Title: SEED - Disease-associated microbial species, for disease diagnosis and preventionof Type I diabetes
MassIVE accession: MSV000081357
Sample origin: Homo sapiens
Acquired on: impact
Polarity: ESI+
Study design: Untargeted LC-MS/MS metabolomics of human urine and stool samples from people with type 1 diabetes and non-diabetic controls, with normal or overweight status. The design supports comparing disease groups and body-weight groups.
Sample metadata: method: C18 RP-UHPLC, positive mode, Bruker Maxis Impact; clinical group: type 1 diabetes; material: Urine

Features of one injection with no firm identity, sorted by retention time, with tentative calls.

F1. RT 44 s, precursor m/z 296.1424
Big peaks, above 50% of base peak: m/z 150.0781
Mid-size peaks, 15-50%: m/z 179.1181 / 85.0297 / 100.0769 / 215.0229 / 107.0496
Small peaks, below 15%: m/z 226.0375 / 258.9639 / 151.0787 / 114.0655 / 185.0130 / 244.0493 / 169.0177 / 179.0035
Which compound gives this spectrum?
By mass alone: 114.0655 C4H8N3O+, 100.0769 C5H10NO+, 85.0297 C4H5O2+. Candidate ion formulas, none certain: C14H22N3O2S+ (55% of fragment height). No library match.

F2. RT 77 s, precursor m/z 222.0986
Big peaks, above 50% of base peak: m/z 165.0636
Mid-size peaks, 15-50%: m/z 166.0672
Small peaks, below 15%: m/z 164.0552 / 120.0431 / 132.9689 / 84.9613 / 134.9865 / 144.0781 [C5H10N3O2+ loss of C4H2N2] / 145.0824 / 147.0507 / 107.0485
What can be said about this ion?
Ion formula probably C9H12N5O2+. This spectrum alone may not be enough to confirm it.
Chance of each structure: Isosepiapterin, CCC(=O)C1=Nc2c([nH]c(N)nc2=O)NC1 as [M+H]+ 0.31; Dihydrobiopterin, CC(O)C(O)C1=Nc2c([nH]c(N)nc2=O)NC1 as [M+H-H2O]+ 0.06; other 0.63

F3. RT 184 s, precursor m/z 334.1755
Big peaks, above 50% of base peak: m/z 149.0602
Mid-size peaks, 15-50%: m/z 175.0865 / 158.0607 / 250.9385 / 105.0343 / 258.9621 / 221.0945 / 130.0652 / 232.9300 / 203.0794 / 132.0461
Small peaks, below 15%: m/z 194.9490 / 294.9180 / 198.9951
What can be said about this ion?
By mass alone: 130.0652 C9H8N+. Candidate ion formulas, none certain: C17H24N3O4+ (52% of fragment height). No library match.

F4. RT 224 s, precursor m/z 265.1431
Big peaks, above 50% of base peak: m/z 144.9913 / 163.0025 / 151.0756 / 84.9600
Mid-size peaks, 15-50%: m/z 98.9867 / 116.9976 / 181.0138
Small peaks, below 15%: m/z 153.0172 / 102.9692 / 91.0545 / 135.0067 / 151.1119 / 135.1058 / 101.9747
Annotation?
Likely formula C15H20O4 ([M+H]+, ion C15H21O4+). Much of the strong signal is not assigned to this ion.

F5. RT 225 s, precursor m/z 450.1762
Big peaks, above 50% of base peak: m/z 276.1592 [C16H22NO3+]
Mid-size peaks, 15-50%: m/z 278.1748 [C16H24NO3+] / 274.1429 [C16H20NO3+] / 189.0542 [C11H9O3+]
Small peaks, below 15%: m/z 277.1649 / 161.1316 [C12H17+] / 448.3097 / 86.0978 [C5H12N+] / 221.1534 [C14H21O2+] / 203.1430 [C14H19O+] / 141.0180 [C6H5O4+] / 203.0703 [C12H11O3+] / 275.1462 / 450.1794 [precursor]
Identity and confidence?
Likely formula C22H27NO9 ([M+H]+, ion C22H28NO9+). Likely class: Organooxygen compounds. A better scan would help confirm this.
Chance of each structure for C22H27NO9 [M+H]+: O=C(O)C1OC(Oc2cc(C=CC=CC(=O)N3CCCCC3)ccc2O)C(O)C(O)C1O 0.16; O=C(O)C1OC(Oc2ccc(C=CC=CC(=O)N3CCCCC3)cc2O)C(O)C(O)C1O (in silico) 0.05; other 0.79

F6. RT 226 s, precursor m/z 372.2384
Big peaks, above 50% of base peak: m/z 372.2390 [precursor]
Mid-size peaks, 15-50%: m/z 109.1008 [C8H13+] / 85.0291 [C4H5O2+] / 133.1005 [C10H13+] / 151.1110 [C10H15O+] / 144.1003 / 81.0710 [C6H9+]
Small peaks, below 15%: m/z 95.0855 [C7H11+] / 149.0591 [C9H9O2+] / 127.1115 [C8H15O+] / 107.0865 [C8H11+] / 123.1169 [C9H15+] / 147.1191 / 135.1164 [C10H15+]
Identity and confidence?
Ion formula probably C19H34NO6+.

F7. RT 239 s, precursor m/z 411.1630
Big peaks, above 50% of base peak: m/z 235.1299 [C12H20NaO3+]
Mid-size peaks, 15-50%: m/z 237.1471
Small peaks, below 15%: m/z 253.1405 [C12H22NaO4+] / 409.2251 / 274.1437 / 236.1355 / 233.1124 / 135.1169 [C10H15+] / 133.0999 / 179.1415 [C10H20NaO+] / 287.1173 / 195.1379 [C12H19O2+] / 189.0564 / 315.1488
Best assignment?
Likely formula C18H28O9 ([M+Na]+, ion C18H28NaO9+). A better scan would help confirm this.

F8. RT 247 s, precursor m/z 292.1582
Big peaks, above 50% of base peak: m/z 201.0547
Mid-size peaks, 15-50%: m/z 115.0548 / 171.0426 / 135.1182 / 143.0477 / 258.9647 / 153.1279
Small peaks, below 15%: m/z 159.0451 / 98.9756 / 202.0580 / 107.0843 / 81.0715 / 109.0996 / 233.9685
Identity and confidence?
By mass alone: 135.1182 C10H15+, 115.0548 C9H7+. No formula scored well. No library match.

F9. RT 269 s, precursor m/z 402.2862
Big peaks, above 50% of base peak: m/z 402.2850 [precursor]
Mid-size peaks, 15-50%: m/z 155.1429 [C10H19O+] / 95.0855 [C7H11+] / 144.1015 [C7H14NO2+] / 163.1466
Small peaks, below 15%: m/z 137.1338 [C10H17+] / 121.1017 [C9H13+] / 93.0714 / 199.1687 [C12H23O2+] / 149.1320 [C11H17+] / 107.0861 [C8H11+] / 163.0772 / 164.1543 / 159.1136
What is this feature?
Likely formula C21H39NO6 ([M+H]+, ion C21H40NO6+).

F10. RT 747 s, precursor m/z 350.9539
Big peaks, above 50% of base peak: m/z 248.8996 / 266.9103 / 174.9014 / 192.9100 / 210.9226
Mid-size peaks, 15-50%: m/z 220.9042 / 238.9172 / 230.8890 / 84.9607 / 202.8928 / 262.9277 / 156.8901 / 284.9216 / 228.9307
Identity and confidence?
Likely inorganic or metal-containing ion.
